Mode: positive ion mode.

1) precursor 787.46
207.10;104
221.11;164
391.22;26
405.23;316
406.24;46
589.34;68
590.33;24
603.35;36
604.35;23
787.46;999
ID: [M+Na]+ of C42H68O12; a weak lead is Dinactin, CCC1CC2CCC(O2)C(C)C(=O)OC(C)CC2CCC(O2)C(C)C(=O)OC(CC)CC2CCC(O2)C(C)C(=O)OC(C)CC2CCC(O2)C(C)C(=O)O1 or something close to it. (p = 0.68). It comes off at 312 s.
Candidates for C42H68O12 [M+Na]+, with the chance of each: Dinactin, CCC1CC2CCC(O2)C(C)C(=O)OC(C)CC2CCC(O2)C(C)C(=O)OC(CC)CC2CCC(O2)C(C)C(=O)OC(C)CC2CCC(O2)C(C)C(=O)O1 55%; not listed 45%

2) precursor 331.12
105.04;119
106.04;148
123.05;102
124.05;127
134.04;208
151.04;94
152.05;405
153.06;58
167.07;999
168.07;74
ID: C18H19O6+; most likely C18H18O6 as [M+H]+. No structure assigned. A better scan would help confirm this. (p = 0.75). It comes off at 189 s.
Candidates for C18H18O6 [M+H]+, with the chance of each: COc1cc(C2COc3cc(O)ccc3C2=O)cc(OC)c1OC (in silico) 10%; 3'-o-methylviolanone, COc1ccc(C2COc3cc(O)ccc3C2=O)c(OC)c1OC 3%; not listed 87%

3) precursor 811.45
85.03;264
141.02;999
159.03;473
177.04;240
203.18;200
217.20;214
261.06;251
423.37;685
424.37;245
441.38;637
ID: [M+H]+ of C42H66O15; probably CC1(C)CC(O)C2(C)CCC3(C)C(=CCC4C5(C)CCC(OC6OC(C(=O)O)C(O)C(O)C6OC6OC(C(=O)O)C(O)C(O)C6O)C(C)(CO)C5CCC43C)C2C1 or a near isomer. (p = 0.79). It comes off at 201 s.

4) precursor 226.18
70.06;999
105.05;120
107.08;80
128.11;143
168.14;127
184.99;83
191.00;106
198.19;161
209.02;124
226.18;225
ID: Ion formula probably C13H24NO2+. (p = 0.82). It comes off at 181 s.

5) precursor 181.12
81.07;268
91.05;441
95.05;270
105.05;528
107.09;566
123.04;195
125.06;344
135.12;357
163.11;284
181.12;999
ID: [M+H]+ of C11H16O2; best candidate, uncertain: Dihydroactinidiolide, CC1(C)CCCC2(C)OC(=O)C=C12. (p = 0.58). It comes off at 187 s.
Candidates for C11H16O2 [M+H]+, with the chance of each: Dihydroactinidiolide, CC1(C)CCCC2(C)OC(=O)C=C12 58%; CC12CCC(=O)C=C1CCCC2O 5%; not listed 37%

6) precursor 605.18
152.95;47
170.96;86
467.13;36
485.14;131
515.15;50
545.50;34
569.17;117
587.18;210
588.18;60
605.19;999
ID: [M+Na]+ of C27H34O14, probably O=C(CCc1ccccc1)c1c(O)c(C2OC(CO)C(O)C(O)C2O)c(O)c(C2OC(CO)C(O)C(O)C2O)c1O. (p = 0.76). It comes off at 154 s.
Candidates for C27H34O14 [M+Na]+, with the chance of each: O=C(CCc1ccccc1)c1c(O)c(C2OC(CO)C(O)C(O)C2O)c(O)c(C2OC(CO)C(O)C(O)C2O)c1O 76%; not listed 24%

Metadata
MS platform: Maxis II HD Bruker q-TOF
Study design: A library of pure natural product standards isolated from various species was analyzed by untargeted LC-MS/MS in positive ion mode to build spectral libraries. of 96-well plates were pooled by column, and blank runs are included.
Sample: run type: standard
Data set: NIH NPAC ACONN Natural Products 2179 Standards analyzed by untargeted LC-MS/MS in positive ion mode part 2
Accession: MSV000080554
